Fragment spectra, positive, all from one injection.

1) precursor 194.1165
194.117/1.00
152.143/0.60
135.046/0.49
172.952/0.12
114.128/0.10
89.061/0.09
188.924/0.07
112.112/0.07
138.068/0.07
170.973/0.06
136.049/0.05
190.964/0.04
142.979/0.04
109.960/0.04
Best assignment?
Ion formula probably C11H16NO2+. Elutes at 2.3 min.

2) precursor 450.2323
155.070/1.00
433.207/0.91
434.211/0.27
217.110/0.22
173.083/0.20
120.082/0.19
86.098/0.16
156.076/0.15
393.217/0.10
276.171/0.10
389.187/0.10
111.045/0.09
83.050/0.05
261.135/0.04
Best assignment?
Composition C20H36NO10+; not identified further. Likely class: Carboxylic acids and derivatives. This scan alone may not settle the call. Elutes at 2.3 min.
Peaks: 83.050 C5H7O+; 111.045 C6H7O2+; 173.083 C11H11NO+•; 217.110 C13H15NO2+•; 261.135 C12H21O6+; 433.207 C20H33O10+ (loss of NH3)

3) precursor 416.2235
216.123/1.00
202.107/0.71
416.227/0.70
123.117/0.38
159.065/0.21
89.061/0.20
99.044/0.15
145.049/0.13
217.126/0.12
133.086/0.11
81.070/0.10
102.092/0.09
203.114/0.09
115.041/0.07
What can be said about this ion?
Fragments with one fitting formula: 123.117 C9H15+, 102.092 C5H12NO+, 99.044 C5H7O2+, 81.070 C6H9+. No confident formula. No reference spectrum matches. Elutes at 2.3 min.

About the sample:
Source: Homo sapiens
Instrument: Q Exactive
Preparation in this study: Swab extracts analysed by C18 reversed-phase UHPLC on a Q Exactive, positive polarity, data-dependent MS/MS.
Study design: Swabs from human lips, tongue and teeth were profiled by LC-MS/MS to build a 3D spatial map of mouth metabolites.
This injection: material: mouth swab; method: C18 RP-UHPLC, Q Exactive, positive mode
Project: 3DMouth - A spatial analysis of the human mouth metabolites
Keywords: Human, Swab, Mouth, Teeth
